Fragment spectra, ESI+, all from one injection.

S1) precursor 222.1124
56.9652, 14% | 84.9597, 13% | 120.0808, 14% "C8H10N+" | 137.0458, 25% | 144.0807, 11% "C10H10N+ (C2H6O3 lost)" | 146.0602, 7% "C9H8NO+ (C3H8O2 lost)" | 153.0407, 10% | 158.0965, 19% "C11H12N+ (CH2O2 + H2O lost)" | 174.9850, 8% | 176.1070, 100% "C11H14NO+ (CH2O2 lost)" | 176.9805, 17% | 199.9965, 17% | 203.9970, 11% | 222.1121, 23% "C12H16NO3+ (precursor)"
ID: Likely formula C12H15NO3 ([M+H]+, ion C12H16NO3+). Retention 0.7 min.

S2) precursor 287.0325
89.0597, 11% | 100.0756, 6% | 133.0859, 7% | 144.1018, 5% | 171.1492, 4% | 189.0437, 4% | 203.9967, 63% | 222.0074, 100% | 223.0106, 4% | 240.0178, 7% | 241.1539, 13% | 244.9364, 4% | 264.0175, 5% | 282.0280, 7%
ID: Fragments with one fitting formula: 89.0597 C4H9O2+. Tentative formulas, best first: C10H11N2O6S+ 0.15. Retention 0.7 min.

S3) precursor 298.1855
87.0441, 30% "C4H7O2+" | 89.0597, 45% "C4H9O2+" | 103.0389, 84% "C4H7O3+" | 120.0806, 23% | 121.0859, 30% "C5H13O3+" | 131.0702, 29% "C6H11O3+" | 133.0858, 57% | 207.1229, 52% "C9H19O5+ (C3H9NO2 lost)" | 234.1124, 52% | 235.1178, 35% "C10H19O6+ (C2H9NO lost)" | 253.1280, 100% "C10H21O7+ (C2H7N lost)" | 262.1068, 30% | 280.1176, 68% | 280.1656, 19%
ID: The ion is C12H28NO7+. A better scan would help confirm this. Retention 0.7 min.

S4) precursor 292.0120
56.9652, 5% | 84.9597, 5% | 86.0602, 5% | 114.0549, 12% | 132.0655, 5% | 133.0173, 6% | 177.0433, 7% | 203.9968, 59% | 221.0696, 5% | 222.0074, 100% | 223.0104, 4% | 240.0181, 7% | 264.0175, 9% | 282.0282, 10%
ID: Reads as metal adduct ion. Retention 0.7 min.

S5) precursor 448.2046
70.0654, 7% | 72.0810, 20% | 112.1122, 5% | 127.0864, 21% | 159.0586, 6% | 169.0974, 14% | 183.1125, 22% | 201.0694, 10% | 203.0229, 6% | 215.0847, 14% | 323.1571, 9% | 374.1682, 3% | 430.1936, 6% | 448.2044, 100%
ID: Precursor loses H2O to 430.1936. Tentative formulas, best first: C26H30N3O2S+ 0.59. If right, neutral C26H29N3O2S, [M+H]+. If C26H30N3O2S+: main product ions: 430.1936 C26H28N3OS+, 374.1682 C23H24N3S+, 323.1571 C20H23N2S+, 183.1125 C9H15N2O2+, 169.0974 C8H13N2O2+, 159.0586 C6H11N2OS+, 127.0864 C6H11N2O+, 112.1122 C7H14N+, 72.0810 C4H10N+, 70.0654 C4H8N+. Retention 0.7 min.

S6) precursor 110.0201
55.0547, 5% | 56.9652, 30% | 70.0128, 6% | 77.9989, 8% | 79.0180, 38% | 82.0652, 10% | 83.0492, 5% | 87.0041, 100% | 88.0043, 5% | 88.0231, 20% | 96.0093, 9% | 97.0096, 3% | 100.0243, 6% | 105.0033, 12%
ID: Probably not a sample metabolite as such: magnesium adduct ion, MgC2H4N3O+. A better scan would help confirm this. Retention 0.7 min.

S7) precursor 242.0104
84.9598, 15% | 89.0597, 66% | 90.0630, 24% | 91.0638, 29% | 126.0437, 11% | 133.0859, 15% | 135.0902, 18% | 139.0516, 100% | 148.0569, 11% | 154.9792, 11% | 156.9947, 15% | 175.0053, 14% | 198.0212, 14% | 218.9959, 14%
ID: Probably not a sample metabolite as such: iron adduct ion, FeC8H12NO4+. Retention 0.7 min.

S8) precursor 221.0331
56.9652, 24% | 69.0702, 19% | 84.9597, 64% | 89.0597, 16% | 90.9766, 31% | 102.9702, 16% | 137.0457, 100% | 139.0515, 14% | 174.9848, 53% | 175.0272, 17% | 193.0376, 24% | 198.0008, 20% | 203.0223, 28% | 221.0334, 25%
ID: Probably not a sample metabolite as such: calcium adduct ion, CaC6H13O6+. Retention 0.7 min.

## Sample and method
Species: Homo sapiens
Instrument: Q Exactive
Study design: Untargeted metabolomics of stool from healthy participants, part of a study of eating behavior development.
Method: C18 RP-UHPLC, Q Exactive, positive mode
Extract: ethanol-water (9:1)
Material: stool
Clinical group: healthy
Study: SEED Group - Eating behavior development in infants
